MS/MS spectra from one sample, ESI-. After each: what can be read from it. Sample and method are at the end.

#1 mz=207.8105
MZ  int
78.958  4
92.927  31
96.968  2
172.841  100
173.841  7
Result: Reads as inorganic or metal-containing ion. (p = 0.80).

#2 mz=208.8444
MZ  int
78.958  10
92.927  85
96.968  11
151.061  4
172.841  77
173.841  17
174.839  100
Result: Reads as inorganic or metal-containing ion. (p = 0.80).

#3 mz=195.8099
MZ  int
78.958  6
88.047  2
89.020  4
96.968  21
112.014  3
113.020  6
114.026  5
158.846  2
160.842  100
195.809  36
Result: Reads as inorganic or metal-containing ion. (p = 0.80).

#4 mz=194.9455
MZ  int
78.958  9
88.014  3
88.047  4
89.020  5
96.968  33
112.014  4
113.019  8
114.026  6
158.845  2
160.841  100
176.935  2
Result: Reads as inorganic or metal-containing ion. (p = 0.80).

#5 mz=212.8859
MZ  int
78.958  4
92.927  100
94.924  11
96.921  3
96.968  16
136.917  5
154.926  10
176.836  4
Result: Reads as inorganic or metal-containing ion. (p = 0.80).

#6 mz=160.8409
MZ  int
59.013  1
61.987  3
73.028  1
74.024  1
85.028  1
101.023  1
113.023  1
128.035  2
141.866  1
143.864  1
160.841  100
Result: Unassigned.

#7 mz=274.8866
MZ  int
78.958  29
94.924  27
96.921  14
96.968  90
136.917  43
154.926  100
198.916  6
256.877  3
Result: Reads as inorganic or metal-containing ion. (p = 0.80).

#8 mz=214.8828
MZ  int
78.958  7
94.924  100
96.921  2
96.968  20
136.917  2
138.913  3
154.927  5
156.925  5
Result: Reads as inorganic or metal-containing ion. (p = 0.80).

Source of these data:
Study organism: Rattus norvegicus
Mass spectrometer: Thermo Q Exactive HF-X Orbitrap
Method: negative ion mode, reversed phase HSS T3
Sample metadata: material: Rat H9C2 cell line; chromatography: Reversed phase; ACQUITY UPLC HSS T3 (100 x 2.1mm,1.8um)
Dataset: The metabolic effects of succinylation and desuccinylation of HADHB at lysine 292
